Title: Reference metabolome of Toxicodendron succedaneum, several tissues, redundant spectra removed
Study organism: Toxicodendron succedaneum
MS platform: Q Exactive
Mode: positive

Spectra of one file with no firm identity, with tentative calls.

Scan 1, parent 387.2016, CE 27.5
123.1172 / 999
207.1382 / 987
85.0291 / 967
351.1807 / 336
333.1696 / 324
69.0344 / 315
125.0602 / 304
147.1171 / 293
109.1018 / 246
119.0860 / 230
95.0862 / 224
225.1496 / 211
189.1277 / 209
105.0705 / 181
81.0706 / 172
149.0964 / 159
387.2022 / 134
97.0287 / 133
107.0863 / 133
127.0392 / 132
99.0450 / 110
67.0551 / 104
Likely formula C19H30O8 ([M+H]+, ion C19H31O8+). (p = 0.81).
Assigned peaks: 67.0551 C5H7+; 69.0344 C4H5O+; 81.0706 C6H9+; 85.0291 C4H5O2+; 95.0862 C7H11+; 97.0287 C5H5O2+; 99.0450 C5H7O2+; 105.0705 C8H9+; 107.0863 C8H11+; 109.1018 C8H13+; 119.0860 C9H11+; 123.1172 C9H15+; 125.0602 C7H9O2+; 127.0392 C6H7O3+; 147.1171 C11H15+; 149.0964 C10H13O+; 189.1277 C13H17O+; 207.1382 C13H19O2+; 225.1496 C13H21O3+; 333.1696 C19H25O5+; 351.1807 C19H27O6+; 387.2022 C19H31O8+ (precursor)
Ranked candidates for C19H30O8 [M+H]+: CC(=O)C=C(O)C1=C(C)CC(OC2OC(CO)C(O)C(O)C2O)CC1(C)C: 16%; CC(=O)C=CC12OC1(C)CC(OC1OC(CO)C(O)C(O)C1O)CC2(C)C: 4%; something else: 80%

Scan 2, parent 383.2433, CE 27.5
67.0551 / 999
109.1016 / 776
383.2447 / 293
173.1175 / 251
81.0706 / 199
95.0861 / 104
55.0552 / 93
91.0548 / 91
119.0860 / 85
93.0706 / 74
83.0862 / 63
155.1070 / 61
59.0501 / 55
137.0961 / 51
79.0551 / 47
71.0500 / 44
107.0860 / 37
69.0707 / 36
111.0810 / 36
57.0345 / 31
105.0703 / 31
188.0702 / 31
Small ions: 173.1175 C9H17O3+, 155.1070 C9H15O2+, 137.0961 C9H13O+, 119.0860 C9H11+, 109.1016 C8H13+, 95.0861 C7H11+, 93.0706 C7H9+, 91.0548 C7H7+.

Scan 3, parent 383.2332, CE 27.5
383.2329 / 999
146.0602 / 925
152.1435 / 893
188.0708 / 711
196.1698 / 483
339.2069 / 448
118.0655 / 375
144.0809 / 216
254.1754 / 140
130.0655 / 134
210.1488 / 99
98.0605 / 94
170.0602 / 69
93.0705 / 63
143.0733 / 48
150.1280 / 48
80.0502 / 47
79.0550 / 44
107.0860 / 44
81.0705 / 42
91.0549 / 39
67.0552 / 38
Likely formula C23H30N2O3 ([M+H]+, ion C23H31N2O3+). (p = 0.89).
Assigned peaks: 67.0552 C5H7+; 79.0550 C6H7+; 80.0502 C5H6N+; 81.0705 C6H9+; 91.0549 C7H7+; 93.0705 C7H9+; 98.0605 C5H8NO+; 107.0860 C8H11+; 118.0655 C8H8N+; 130.0655 C9H8N+; 144.0809 C10H10N+; 146.0602 C9H8NO+; 150.1280 C10H16N+; 152.1435 C10H18N+; 170.0602 C11H8NO+; 188.0708 C11H10NO2+; 196.1698 C12H22NO+; 210.1488 C12H20NO2+; 254.1754 C14H24NO3+; 339.2069 C21H27N2O2+; 383.2329 C23H31N2O3+ (precursor)

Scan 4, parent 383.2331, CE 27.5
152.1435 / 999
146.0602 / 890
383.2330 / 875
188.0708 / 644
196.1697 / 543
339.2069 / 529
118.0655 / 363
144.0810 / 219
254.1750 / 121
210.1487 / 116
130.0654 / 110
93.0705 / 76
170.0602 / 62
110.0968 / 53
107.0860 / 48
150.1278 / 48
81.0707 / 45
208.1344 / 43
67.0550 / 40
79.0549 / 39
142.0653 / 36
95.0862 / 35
Likely formula C23H30N2O3 ([M+H]+, ion C23H31N2O3+). (p = 0.89).
Assigned peaks: 67.0550 C5H7+; 81.0707 C6H9+; 93.0705 C7H9+; 107.0860 C8H11+; 110.0968 C7H12N+; 118.0655 C8H8N+; 130.0654 C9H8N+; 144.0810 C10H10N+; 146.0602 C9H8NO+; 150.1278 C10H16N+; 152.1435 C10H18N+; 170.0602 C11H8NO+; 188.0708 C11H10NO2+; 196.1697 C12H22NO+; 208.1344 C12H18NO2+; 210.1487 C12H20NO2+; 254.1750 C14H24NO3+; 339.2069 C21H27N2O2+; 383.2330 C23H31N2O3+ (precursor)

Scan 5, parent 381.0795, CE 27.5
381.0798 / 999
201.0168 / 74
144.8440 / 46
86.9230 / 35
Ion formula probably C15H18NaO10+.

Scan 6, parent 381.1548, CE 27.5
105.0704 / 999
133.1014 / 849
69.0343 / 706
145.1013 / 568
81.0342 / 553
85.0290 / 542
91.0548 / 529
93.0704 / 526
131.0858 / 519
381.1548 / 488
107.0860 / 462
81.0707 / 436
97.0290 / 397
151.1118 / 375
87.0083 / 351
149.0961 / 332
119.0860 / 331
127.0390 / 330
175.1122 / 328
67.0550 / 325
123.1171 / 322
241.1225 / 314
Likely formula C19H24O8 ([M+H]+, ion C19H25O8+). (p = 0.81).
Assigned peaks: 67.0550 C5H7+; 69.0343 C4H5O+; 81.0342 C5H5O+; 81.0707 C6H9+; 85.0290 C4H5O2+; 87.0083 C3H3O3+; 91.0548 C7H7+; 93.0704 C7H9+; 97.0290 C5H5O2+; 105.0704 C8H9+; 107.0860 C8H11+; 119.0860 C9H11+; 123.1171 C9H15+; 127.0390 C6H7O3+; 131.0858 C10H11+; 133.1014 C10H13+; 145.1013 C11H13+; 149.0961 C10H13O+; 151.1118 C10H15O+; 175.1122 C12H15O+; 241.1225 C16H17O2+; 381.1548 C19H25O8+ (precursor)

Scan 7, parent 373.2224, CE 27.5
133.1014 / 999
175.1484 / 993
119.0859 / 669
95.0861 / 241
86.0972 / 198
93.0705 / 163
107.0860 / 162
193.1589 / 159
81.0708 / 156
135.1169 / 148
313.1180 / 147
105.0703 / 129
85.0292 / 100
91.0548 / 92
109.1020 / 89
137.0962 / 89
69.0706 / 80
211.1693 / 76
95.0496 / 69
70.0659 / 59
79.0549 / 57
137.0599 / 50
Precursor loses C6H12O6 to 193.1589. Small ions: 137.0962 C9H13O+, 135.1169 C10H15+, 133.1014 C10H13+, 119.0859 C9H11+, 107.0860 C8H11+, 105.0703 C8H9+, 95.0861 C7H11+, 95.0496 C6H7O+, 93.0705 C7H9+, 91.0548 C7H7+, 79.0549 C6H7+.

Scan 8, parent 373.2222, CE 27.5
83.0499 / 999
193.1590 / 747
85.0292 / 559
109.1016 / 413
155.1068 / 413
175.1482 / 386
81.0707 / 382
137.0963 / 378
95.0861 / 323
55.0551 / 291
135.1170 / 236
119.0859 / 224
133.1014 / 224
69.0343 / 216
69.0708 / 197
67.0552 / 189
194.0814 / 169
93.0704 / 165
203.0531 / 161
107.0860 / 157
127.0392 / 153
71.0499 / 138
Likely formula C19H32O7 ([M+H]+, ion C19H33O7+). Likely class: Fatty Acyls. (p = 0.81).
Assigned peaks: 55.0551 C4H7+; 67.0552 C5H7+; 69.0343 C4H5O+; 69.0708 C5H9+; 71.0499 C4H7O+; 81.0707 C6H9+; 83.0499 C5H7O+; 85.0292 C4H5O2+; 93.0704 C7H9+; 95.0861 C7H11+; 107.0860 C8H11+; 109.1016 C8H13+; 119.0859 C9H11+; 127.0392 C6H7O3+; 133.1014 C10H13+; 135.1170 C10H15+; 137.0963 C9H13O+; 155.1068 C9H15O2+; 175.1482 C13H19+; 193.1590 C13H21O+

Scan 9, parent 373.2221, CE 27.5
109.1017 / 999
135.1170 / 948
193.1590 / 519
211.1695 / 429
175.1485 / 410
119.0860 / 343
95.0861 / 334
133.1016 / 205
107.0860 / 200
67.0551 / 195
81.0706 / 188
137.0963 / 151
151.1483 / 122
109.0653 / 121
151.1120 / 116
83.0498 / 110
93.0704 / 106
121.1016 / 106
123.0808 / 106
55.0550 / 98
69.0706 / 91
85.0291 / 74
Likely formula C19H32O7 ([M+H]+, ion C19H33O7+). Likely class: Fatty Acyls. (p = 0.97).
Assigned peaks: 55.0550 C4H7+; 67.0551 C5H7+; 69.0706 C5H9+; 81.0706 C6H9+; 83.0498 C5H7O+; 85.0291 C4H5O2+; 93.0704 C7H9+; 95.0861 C7H11+; 107.0860 C8H11+; 109.0653 C7H9O+; 109.1017 C8H13+; 119.0860 C9H11+; 121.1016 C9H13+; 123.0808 C8H11O+; 133.1016 C10H13+; 135.1170 C10H15+; 137.0963 C9H13O+; 151.1120 C10H15O+; 151.1483 C11H19+; 175.1485 C13H19+; 193.1590 C13H21O+; 211.1695 C13H23O2+
Ranked candidates for C19H32O7 [M+H]+: CC1=CC(=O)CC(C)(C)C1CCC(C)OC1OC(CO)C(O)C(O)C1O: 12%; something else: 88%

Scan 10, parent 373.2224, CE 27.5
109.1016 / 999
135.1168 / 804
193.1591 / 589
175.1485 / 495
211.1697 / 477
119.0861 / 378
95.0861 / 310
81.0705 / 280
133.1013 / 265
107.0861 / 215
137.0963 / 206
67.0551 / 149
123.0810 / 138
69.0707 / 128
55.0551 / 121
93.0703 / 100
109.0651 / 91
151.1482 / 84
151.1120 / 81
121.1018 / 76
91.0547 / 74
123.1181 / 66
Likely formula C19H32O7 ([M+H]+, ion C19H33O7+). Likely class: Fatty Acyls. (p = 0.96).
Assigned peaks: 55.0551 C4H7+; 67.0551 C5H7+; 69.0707 C5H9+; 81.0705 C6H9+; 91.0547 C7H7+; 93.0703 C7H9+; 95.0861 C7H11+; 107.0861 C8H11+; 109.0651 C7H9O+; 109.1016 C8H13+; 119.0861 C9H11+; 121.1018 C9H13+; 123.0810 C8H11O+; 133.1013 C10H13+; 135.1168 C10H15+; 137.0963 C9H13O+; 151.1120 C10H15O+; 151.1482 C11H19+; 175.1485 C13H19+; 193.1591 C13H21O+; 211.1697 C13H23O2+
Ranked candidates for C19H32O7 [M+H]+: CC1=CC(=O)CC(C)(C)C1CCC(C)OC1OC(CO)C(O)C(O)C1O: 12%; something else: 88%

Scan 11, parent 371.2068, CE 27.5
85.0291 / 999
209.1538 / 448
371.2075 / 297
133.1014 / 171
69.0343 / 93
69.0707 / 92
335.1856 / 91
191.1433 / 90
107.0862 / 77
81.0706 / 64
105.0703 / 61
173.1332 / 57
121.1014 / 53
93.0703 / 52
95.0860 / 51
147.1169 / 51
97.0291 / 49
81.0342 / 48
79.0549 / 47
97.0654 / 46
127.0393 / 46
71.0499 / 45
Likely formula C19H30O7 ([M+H]+, ion C19H31O7+). (p = 0.80).
Assigned peaks: 69.0343 C4H5O+; 69.0707 C5H9+; 71.0499 C4H7O+; 79.0549 C6H7+; 81.0342 C5H5O+; 81.0706 C6H9+; 85.0291 C4H5O2+; 93.0703 C7H9+; 95.0860 C7H11+; 97.0291 C5H5O2+; 97.0654 C6H9O+; 105.0703 C8H9+; 107.0862 C8H11+; 121.1014 C9H13+; 127.0393 C6H7O3+; 133.1014 C10H13+; 147.1169 C11H15+; 173.1332 C13H17+; 191.1433 C13H19O+; 209.1538 C13H21O2+; 335.1856 C19H27O5+; 371.2075 C19H31O7+ (precursor)

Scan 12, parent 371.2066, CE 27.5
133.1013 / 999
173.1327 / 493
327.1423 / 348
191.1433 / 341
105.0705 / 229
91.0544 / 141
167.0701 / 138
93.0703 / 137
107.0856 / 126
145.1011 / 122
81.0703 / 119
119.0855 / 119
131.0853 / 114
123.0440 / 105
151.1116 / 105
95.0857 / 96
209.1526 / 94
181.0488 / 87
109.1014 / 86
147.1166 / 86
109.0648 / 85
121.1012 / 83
Likely formula C19H30O7 ([M+H]+, ion C19H31O7+). Likely class: Prenol lipids. (p = 0.81).
Assigned peaks: 81.0703 C6H9+; 91.0544 C7H7+; 93.0703 C7H9+; 95.0857 C7H11+; 105.0705 C8H9+; 107.0856 C8H11+; 109.0648 C7H9O+; 109.1014 C8H13+; 119.0855 C9H11+; 121.1012 C9H13+; 123.0440 C7H7O2+; 131.0853 C10H11+; 133.1013 C10H13+; 145.1011 C11H13+; 147.1166 C11H15+; 151.1116 C10H15O+; 167.0701 C9H11O3+; 173.1327 C13H17+; 191.1433 C13H19O+

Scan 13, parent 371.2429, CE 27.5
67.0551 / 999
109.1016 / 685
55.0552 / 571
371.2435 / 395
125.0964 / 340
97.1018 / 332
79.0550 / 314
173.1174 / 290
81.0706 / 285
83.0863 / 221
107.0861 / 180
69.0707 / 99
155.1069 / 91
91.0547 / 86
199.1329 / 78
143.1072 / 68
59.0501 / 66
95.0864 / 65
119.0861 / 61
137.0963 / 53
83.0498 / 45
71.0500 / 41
Likely formula C20H34O6 ([M+H]+, ion C20H35O6+). (p = 0.79).
Assigned peaks: 55.0552 C4H7+; 59.0501 C3H7O+; 67.0551 C5H7+; 69.0707 C5H9+; 71.0500 C4H7O+; 79.0550 C6H7+; 81.0706 C6H9+; 83.0498 C5H7O+; 83.0863 C6H11+; 91.0547 C7H7+; 95.0864 C7H11+; 97.1018 C7H13+; 107.0861 C8H11+; 109.1016 C8H13+; 119.0861 C9H11+; 125.0964 C8H13O+; 137.0963 C9H13O+; 143.1072 C8H15O2+; 155.1069 C9H15O2+; 173.1174 C9H17O3+; 199.1329 C11H19O3+; 371.2435 C20H35O6+ (precursor)

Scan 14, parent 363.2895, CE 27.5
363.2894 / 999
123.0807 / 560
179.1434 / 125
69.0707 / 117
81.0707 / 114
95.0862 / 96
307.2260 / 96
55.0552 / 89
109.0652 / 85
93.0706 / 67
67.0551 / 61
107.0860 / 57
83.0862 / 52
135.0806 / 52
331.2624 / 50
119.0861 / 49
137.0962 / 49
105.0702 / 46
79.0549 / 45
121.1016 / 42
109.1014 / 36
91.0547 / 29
Tentatively methyl 11-(3,4-dimethyl-5-pentylfuran-2-yl)undec-10-enoate, CCCCCc1oc(C=CCCCCCCCCC(=O)OC)c(C)c1C or a related isomer (C23H38O3, [M+H]+). Likely class: Fatty Acyls. (p = 0.54).
Assigned peaks: 55.0552 C4H7+; 67.0551 C5H7+; 69.0707 C5H9+; 79.0549 C6H7+; 81.0707 C6H9+; 83.0862 C6H11+; 91.0547 C7H7+; 93.0706 C7H9+; 95.0862 C7H11+; 105.0702 C8H9+; 107.0860 C8H11+; 109.0652 C7H9O+; 109.1014 C8H13+; 119.0861 C9H11+; 121.1016 C9H13+; 123.0807 C8H11O+; 135.0806 C9H11O+; 137.0962 C9H13O+; 179.1434 C12H19O+; 363.2894 C23H39O3+ (precursor)
Ranked candidates for C23H38O3 [M+H]+: methyl 11-(3,4-dimethyl-5-pentylfuran-2-yl)undec-10-enoate, CCCCCc1oc(C=CCCCCCCCCC(=O)OC)c(C)c1C: 54%; something else: 46%

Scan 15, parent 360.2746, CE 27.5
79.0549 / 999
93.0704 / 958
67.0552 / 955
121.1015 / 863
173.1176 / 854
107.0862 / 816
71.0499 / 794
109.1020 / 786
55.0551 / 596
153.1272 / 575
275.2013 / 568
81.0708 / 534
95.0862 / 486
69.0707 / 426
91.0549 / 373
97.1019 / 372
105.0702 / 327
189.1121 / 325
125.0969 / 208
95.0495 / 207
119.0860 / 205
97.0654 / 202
Likely formula C19H34O5 ([M+NH4]+, ion C19H38NO5+). (p = 0.82).
Assigned peaks: 55.0551 C4H7+; 67.0552 C5H7+; 69.0707 C5H9+; 71.0499 C4H7O+; 79.0549 C6H7+; 81.0708 C6H9+; 91.0549 C7H7+; 93.0704 C7H9+; 95.0495 C6H7O+; 95.0862 C7H11+; 97.0654 C6H9O+; 97.1019 C7H13+; 105.0702 C8H9+; 107.0862 C8H11+; 109.1020 C8H13+; 119.0860 C9H11+; 121.1015 C9H13+; 125.0969 C8H13O+; 153.1272 C10H17O+; 173.1176 C9H17O3+; 189.1121 C9H17O4+; 275.2013 C18H27O2+
